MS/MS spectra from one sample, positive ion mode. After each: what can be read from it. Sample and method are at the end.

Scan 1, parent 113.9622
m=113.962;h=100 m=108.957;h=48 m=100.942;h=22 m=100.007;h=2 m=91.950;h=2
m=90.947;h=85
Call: Reads as inorganic or metal-containing ion. This scan alone may not settle the call. Observed at 896 s.

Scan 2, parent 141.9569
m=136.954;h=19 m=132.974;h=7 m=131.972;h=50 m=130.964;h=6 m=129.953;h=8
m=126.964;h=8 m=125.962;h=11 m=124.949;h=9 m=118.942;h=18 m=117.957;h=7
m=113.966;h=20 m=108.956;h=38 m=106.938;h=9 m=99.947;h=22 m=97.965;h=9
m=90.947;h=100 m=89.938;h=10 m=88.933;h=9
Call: Reads as inorganic or metal-containing ion. Observed at 895 s.

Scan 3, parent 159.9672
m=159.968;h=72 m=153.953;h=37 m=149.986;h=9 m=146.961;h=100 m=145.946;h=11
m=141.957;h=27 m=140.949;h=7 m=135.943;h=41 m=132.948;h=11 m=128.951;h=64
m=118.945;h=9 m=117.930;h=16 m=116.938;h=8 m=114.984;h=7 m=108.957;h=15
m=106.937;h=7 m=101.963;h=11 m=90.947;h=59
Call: Reads as inorganic or metal-containing ion. Observed at 895 s.

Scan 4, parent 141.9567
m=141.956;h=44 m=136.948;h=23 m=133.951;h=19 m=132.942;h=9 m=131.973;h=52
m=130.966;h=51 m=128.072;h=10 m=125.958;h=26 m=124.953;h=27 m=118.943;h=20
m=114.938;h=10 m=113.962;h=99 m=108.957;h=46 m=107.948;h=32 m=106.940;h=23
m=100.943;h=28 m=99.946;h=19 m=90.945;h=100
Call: Reads as inorganic or metal-containing ion. Observed at 896 s.

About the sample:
Sample origin: Citrus sinensis
MS platform: maXis 4G
Study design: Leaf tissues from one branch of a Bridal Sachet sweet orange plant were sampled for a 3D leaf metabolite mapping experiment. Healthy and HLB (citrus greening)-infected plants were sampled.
Extract: ethanol (100%)
Material: leaf
Dataset: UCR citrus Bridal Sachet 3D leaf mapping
Tags: citrus, orange, HLB, greening, leaf
Accession: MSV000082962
